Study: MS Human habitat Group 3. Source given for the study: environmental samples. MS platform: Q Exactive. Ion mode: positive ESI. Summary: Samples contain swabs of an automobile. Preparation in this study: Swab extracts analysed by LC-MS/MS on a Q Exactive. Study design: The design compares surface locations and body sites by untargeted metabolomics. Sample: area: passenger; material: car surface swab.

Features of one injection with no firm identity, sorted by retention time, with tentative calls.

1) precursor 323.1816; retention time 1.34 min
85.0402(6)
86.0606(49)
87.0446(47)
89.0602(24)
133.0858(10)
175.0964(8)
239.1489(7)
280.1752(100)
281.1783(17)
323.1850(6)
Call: Small ions: 89.0602 C4H9O2+, 87.0446 C4H7O2+, 86.0606 C4H8NO+, 85.0402 C3H5N2O+. Tentative formulas, best first: C13H27N2O7+ 0.27. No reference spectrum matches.

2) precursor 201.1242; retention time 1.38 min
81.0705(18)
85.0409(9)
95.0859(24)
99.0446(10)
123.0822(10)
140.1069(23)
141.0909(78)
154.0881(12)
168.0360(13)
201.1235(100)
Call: C9H17N2O3+; most likely C9H16N2O3 as [M+H]+. No structure assigned.
Fragment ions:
- 201.1235 C9H17N2O3+ (precursor)
- 141.0909 C8H13O2+
- 140.1069 C8H14NO+
- 99.0446 C5H7O2+
- 95.0859 C7H11+
- 81.0705 C6H9+

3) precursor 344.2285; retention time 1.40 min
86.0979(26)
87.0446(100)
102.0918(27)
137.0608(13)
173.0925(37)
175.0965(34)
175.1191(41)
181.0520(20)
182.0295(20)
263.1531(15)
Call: Composition C14H34NO8+; not identified further. Likely class: Organooxygen compounds. This scan alone may not settle the call.
Fragment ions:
- 175.0965 C8H15O4+
- 137.0608 C8H9O2+
- 87.0446 C4H7O2+

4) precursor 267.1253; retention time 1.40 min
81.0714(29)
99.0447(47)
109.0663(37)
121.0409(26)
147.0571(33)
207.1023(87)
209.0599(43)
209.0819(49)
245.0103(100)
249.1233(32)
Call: Formula: undetermined. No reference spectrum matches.

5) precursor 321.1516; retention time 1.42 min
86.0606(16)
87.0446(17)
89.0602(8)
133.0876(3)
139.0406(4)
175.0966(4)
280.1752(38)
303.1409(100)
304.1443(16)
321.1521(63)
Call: Neutral losses: H2O to 303.1409. Small ions: 89.0602 C4H9O2+, 87.0446 C4H7O2+, 86.0606 C4H8NO+. Formula: undetermined. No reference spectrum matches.

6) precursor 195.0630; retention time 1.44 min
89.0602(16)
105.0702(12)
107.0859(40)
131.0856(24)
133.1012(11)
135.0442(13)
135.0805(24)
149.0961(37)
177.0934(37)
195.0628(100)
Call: Best ion formula, uncertain: C8H12NaO4+.

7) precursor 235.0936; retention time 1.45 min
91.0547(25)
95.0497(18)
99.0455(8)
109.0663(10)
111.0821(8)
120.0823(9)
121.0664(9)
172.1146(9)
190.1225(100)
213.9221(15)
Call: Small ions: 95.0497 C6H7O+, 91.0547 C7H7+. Formula: undetermined. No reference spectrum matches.

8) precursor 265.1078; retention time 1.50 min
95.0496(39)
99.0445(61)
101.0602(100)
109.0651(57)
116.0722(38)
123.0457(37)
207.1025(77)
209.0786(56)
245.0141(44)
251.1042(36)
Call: Small ions: 109.0651 C7H9O+, 101.0602 C5H9O2+, 99.0445 C5H7O2+, 95.0496 C6H7O+. Formula: undetermined. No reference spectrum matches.

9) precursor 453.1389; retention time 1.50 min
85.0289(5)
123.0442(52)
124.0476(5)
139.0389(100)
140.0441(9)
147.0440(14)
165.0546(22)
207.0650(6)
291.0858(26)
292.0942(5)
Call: [M+H]+ of C21H24O11; a weak lead is Catechin 7-O-glucopyranoside, OCC1OC(Oc2cc(O)c3c(c2)OC(c2ccc(O)c(O)c2)C(O)C3)C(O)C(O)C1O or something close to it. Likely class: Flavonoids.
Possible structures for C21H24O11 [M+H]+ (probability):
- 0.50 Catechin 7-O-glucopyranoside, OCC1OC(Oc2cc(O)c3c(c2)OC(c2ccc(O)c(O)c2)C(O)C3)C(O)C(O)C1O
- 0.17 Catechin-5-O-glucoside, OCC1OC(Oc2cc(O)cc3c2CC(O)C(c2ccc(O)c(O)c2)O3)C(O)C(O)C1O
- 0.07 Catechin 4'-O-glucopyranoside, OCC1OC(Oc2ccc(C3Oc4cc(O)cc(O)c4CC3O)cc2O)C(O)C(O)C1O
- 0.05 Catechin 3'-glucoside, OCC1OC(Oc2cc(C3Oc4cc(O)cc(O)c4CC3O)ccc2O)C(O)C(O)C1O
- 0.21 other
Fragment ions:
- 291.0858 C15H15O6+
- 207.0650 C11H11O4+
- 165.0546 C9H9O3+
- 147.0440 C9H7O2+
- 139.0389 C7H7O3+
- 123.0442 C7H7O2+
- 85.0289 C4H5O2+

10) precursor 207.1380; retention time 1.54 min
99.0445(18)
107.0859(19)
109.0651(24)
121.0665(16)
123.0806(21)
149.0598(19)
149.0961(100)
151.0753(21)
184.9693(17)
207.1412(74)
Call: Neutral losses: C4H8 to 151.0753. Tentative formulas, best first: C13H19O2+ 0.77. Assuming C13H19O2+: peaks explained: 151.0753 C9H11O2+, 149.0961 C10H13O+, 149.0598 C9H9O2+, 123.0806 C8H11O+, 109.0651 C7H9O+, 107.0859 C8H11+, 99.0445 C5H7O2+. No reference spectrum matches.

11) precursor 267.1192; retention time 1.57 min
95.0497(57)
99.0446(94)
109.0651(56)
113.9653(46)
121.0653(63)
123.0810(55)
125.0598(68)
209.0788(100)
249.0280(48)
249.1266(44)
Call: Small ions: 125.0598 C7H9O2+, 123.0810 C8H11O+, 109.0651 C7H9O+, 99.0446 C5H7O2+, 95.0497 C6H7O+. Formula: undetermined. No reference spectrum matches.

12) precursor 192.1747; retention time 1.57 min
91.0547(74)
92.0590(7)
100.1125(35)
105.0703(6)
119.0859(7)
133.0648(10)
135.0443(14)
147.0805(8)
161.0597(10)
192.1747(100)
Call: Tentatively Benzyl-triethylammonium, CC[N+](CC)(CC)Cc1ccccc1 (C13H22N, [M]+). This spectrum alone may not be enough to confirm it.
Possible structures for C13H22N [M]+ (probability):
- 0.50 Benzyl-triethylammonium, CC[N+](CC)(CC)Cc1ccccc1
- 0.50 other
Fragment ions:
- 192.1747 C13H22N+ (precursor)
- 119.0859 C9H11+
- 105.0703 C8H9+
- 100.1125 C6H14N+
- 91.0547 C7H7+

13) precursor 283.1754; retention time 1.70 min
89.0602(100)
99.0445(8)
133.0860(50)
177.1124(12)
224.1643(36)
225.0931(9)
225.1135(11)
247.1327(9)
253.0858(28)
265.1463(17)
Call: Likely Hexaethylene glycol, OCCOCCOCCOCCOCCOCCO (C12H26O7, [M+H]+). Likely class: Organooxygen compounds.
Possible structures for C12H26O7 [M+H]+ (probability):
- 0.78 Hexaethylene glycol, OCCOCCOCCOCCOCCOCCO
- 0.22 other
Fragment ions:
- 177.1124 C8H17O4+ (piece *CCOCCOCCOCCO)
- 99.0445 C5H7O2+
- 89.0602 C4H9O2+ (piece *CCOCCO)

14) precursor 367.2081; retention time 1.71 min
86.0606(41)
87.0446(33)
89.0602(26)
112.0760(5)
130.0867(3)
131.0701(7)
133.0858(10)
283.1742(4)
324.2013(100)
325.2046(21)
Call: Small ions: 112.0760 C6H10NO+, 89.0602 C4H9O2+, 87.0446 C4H7O2+, 86.0606 C4H8NO+. Tentative formulas, best first: C15H31N2O8+ 0.09. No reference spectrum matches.

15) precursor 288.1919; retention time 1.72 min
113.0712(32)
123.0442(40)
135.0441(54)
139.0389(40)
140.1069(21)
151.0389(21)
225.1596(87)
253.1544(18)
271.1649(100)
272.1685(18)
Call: C13H26N3O4+; most likely C13H25N3O4 as [M+H]+. No structure assigned. Likely class: Carboxylic acids and derivatives.
Possible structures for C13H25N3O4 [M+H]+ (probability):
- 0.10 Citrulline-C7:0, CCCCCCC(=O)NC(CCCNC(N)=O)C(=O)O (in silico)
- 0.90 other
Fragment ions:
- 271.1649 C13H23N2O4+
- 253.1544 C13H21N2O3+
- 225.1596 C12H21N2O2+
- 151.0389 C8H7O3+
- 140.1069 C8H14NO+
- 139.0389 C7H7O3+
- 135.0441 C8H7O2+
- 123.0442 C7H7O2+
- 113.0712 C5H9N2O+

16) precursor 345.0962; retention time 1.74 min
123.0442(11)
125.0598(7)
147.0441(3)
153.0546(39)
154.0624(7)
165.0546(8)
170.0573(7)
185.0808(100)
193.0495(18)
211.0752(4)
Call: C18H17O7+; most likely C18H16O7 as [M+H]+. No structure assigned.

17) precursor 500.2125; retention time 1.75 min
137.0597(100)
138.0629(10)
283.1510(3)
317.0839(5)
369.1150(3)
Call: [M+NH4]+ of C23H30O11; a weak lead is Hovetrichoside A, COc1cc(C(CO)C(OC2OC(CO)C(O)C(O)C2O)c2ccc(O)c(OC)c2)ccc1O or something close to it. Likely class: Stilbenes. This ion alone may not settle the call.
Fragment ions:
- 137.0597 C8H9O2+

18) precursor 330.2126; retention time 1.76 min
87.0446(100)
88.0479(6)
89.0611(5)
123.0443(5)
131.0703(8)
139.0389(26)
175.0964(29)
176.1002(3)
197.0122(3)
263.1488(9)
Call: Best ion formula, uncertain: C13H32NO8+. This ion alone may not settle the call.
Fragment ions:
- 263.1488 C12H23O6+
- 175.0964 C8H15O4+
- 139.0389 C7H7O3+
- 131.0703 C6H11O3+
- 123.0443 C7H7O2+
- 87.0446 C4H7O2+

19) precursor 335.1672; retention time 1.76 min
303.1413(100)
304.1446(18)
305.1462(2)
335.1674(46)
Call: Best ion formula, uncertain: C13H28NaO8+. This ion alone may not settle the call.
Fragment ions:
- 335.1674 C13H28NaO8+ (precursor)
- 303.1413 C12H24NaO7+

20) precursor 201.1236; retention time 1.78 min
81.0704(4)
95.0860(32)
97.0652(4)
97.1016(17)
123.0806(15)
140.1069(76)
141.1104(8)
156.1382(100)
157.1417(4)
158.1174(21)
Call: Best ion formula, uncertain: C9H17N2O3+. This spectrum alone may not be enough to confirm it.
Fragment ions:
- 158.1174 C8H16NO2+
- 140.1069 C8H14NO+
- 123.0806 C8H11O+
- 97.1016 C7H13+
- 95.0860 C7H11+
- 81.0704 C6H9+

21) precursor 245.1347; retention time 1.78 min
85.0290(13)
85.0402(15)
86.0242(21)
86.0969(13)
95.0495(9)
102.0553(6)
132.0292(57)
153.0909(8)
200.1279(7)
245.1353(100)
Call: Formula: undetermined. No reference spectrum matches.

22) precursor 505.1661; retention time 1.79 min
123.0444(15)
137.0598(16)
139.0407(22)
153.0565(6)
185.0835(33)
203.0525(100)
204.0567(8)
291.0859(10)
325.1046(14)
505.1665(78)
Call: [M+Na]+ of C23H30O11; a weak lead is Hovetrichoside A, COc1cc(C(CO)C(OC2OC(CO)C(O)C(O)C2O)c2ccc(O)c(OC)c2)ccc1O or something close to it. Likely class: Stilbenes.
Possible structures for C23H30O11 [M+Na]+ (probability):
- 0.61 Hovetrichoside A, COc1cc(C(CO)C(OC2OC(CO)C(O)C(O)C2O)c2ccc(O)c(OC)c2)ccc1O
- 0.39 other
Fragment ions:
- 505.1665 C23H30NaO11+ (precursor)
- 325.1046 C17H18NaO5+
- 291.0859 C15H15O6+
- 203.0525 C6H12NaO6+
- 137.0598 C8H9O2+
- 123.0444 C7H7O2+

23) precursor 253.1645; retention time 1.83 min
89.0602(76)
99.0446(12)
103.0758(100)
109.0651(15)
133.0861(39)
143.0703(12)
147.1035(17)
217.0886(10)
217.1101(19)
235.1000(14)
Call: C11H25O6+; most likely C11H24O6 as [M+H]+. No structure assigned. Likely class: Organooxygen compounds. This scan alone may not settle the call.
Fragment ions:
- 109.0651 C7H9O+
- 103.0758 C5H11O2+
- 99.0446 C5H7O2+
- 89.0602 C4H9O2+

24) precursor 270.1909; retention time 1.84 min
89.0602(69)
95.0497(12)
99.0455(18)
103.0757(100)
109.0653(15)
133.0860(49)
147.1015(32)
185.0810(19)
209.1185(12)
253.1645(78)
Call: Likely 2,5,8,11,14-Pentaoxahexadecan-16-ol, COCCOCCOCCOCCOCCO (C11H24O6, [M+NH4]+).
Possible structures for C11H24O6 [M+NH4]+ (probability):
- 0.71 2,5,8,11,14-Pentaoxahexadecan-16-ol, COCCOCCOCCOCCOCCO
- 0.29 other
Fragment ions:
- 253.1645 C11H25O6+
- 147.1015 C7H15O3+ (piece *CCOCCOCCOC)
- 109.0653 C7H9O+
- 103.0757 C5H11O2+ (piece *CCOCCOC)
- 95.0497 C6H7O+
- 89.0602 C4H9O2+

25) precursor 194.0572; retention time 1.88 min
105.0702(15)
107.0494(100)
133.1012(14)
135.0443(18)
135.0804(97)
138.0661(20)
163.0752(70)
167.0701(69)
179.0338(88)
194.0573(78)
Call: Small ions: 138.0661 C6H8N3O+. Formula: undetermined. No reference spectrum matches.

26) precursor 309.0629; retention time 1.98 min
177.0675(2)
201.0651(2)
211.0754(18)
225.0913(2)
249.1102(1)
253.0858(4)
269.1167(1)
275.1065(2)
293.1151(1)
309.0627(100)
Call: Composition C9H20NaO6P2+; not identified further. This ion alone may not settle the call.

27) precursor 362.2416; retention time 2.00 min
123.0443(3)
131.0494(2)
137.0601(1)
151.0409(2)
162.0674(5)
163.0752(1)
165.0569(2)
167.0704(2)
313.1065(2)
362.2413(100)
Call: C18H33N3NaO3+; most likely C18H33N3O3 as [M+Na]+. No structure assigned. This ion alone may not settle the call.
Fragment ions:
- 362.2413 C18H33N3NaO3+ (precursor)
- 167.0704 C9H11O3+
- 163.0752 C10H11O2+
- 137.0601 C8H9O2+
- 131.0494 C9H7O+
- 123.0443 C7H7O2+

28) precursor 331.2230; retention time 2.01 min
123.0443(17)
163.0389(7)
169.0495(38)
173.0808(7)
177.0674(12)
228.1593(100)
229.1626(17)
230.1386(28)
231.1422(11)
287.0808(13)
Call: Best ion formula, uncertain: C16H31N2O5+. This spectrum alone may not be enough to confirm it.
Fragment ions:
- 230.1386 C11H20NO4+
- 228.1593 C12H22NO3+
- 173.0808 C8H13O4+
- 169.0495 C8H9O4+
- 163.0389 C9H7O3+
- 123.0443 C7H7O2+

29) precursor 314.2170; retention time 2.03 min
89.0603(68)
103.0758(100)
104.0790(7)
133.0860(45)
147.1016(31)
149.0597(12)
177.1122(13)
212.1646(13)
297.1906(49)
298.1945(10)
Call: Likely hexaethylene glycol monomethyl ether, COCCOCCOCCOCCOCCOCCO (C13H28O7, [M+NH4]+). Likely class: Organooxygen compounds.
Possible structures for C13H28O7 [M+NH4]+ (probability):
- 0.78 hexaethylene glycol monomethyl ether, COCCOCCOCCOCCOCCOCCO
- 0.22 other
Fragment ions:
- 297.1906 C13H29O7+
- 212.1646 C12H22NO2+
- 149.0597 C9H9O2+
- 147.1016 C7H15O3+ (piece *CCOCCOCCOC)
- 103.0758 C5H11O2+ (piece *CCOCCOC)
- 89.0603 C4H9O2+

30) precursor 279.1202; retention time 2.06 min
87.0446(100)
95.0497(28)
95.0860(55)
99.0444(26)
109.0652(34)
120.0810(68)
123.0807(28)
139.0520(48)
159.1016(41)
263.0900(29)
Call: Small ions: 123.0807 C8H11O+, 120.0810 C8H10N+, 109.0652 C7H9O+, 99.0444 C5H7O2+, 95.0860 C7H11+, 95.0497 C6H7O+, 87.0446 C4H7O2+. Formula: undetermined. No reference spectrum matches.

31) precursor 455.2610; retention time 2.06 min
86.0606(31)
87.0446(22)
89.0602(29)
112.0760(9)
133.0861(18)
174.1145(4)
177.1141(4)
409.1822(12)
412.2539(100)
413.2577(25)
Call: Small ions: 112.0760 C6H10NO+, 89.0602 C4H9O2+, 87.0446 C4H7O2+, 86.0606 C4H8NO+. Formula: undetermined. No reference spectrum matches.

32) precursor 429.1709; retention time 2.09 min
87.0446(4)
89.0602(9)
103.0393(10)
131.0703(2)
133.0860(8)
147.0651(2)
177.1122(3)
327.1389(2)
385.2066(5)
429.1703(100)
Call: Small ions: 131.0703 C6H11O3+, 103.0393 C4H7O3+, 89.0602 C4H9O2+, 87.0446 C4H7O2+. Tentative formulas, best first: C15H29N2O12+ 0.29. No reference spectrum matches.

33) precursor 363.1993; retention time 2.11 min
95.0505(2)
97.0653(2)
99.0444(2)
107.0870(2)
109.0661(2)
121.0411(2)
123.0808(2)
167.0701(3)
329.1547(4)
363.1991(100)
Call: Small ions: 123.0808 C8H11O+, 99.0444 C5H7O2+, 97.0653 C6H9O+. Formula: undetermined. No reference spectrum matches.

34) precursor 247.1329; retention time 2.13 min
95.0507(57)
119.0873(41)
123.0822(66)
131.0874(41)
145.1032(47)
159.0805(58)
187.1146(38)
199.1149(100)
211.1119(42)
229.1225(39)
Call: Neutral losses: H2O to 229.1225, 2 H2O to 211.1119. Formula: undetermined. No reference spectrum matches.
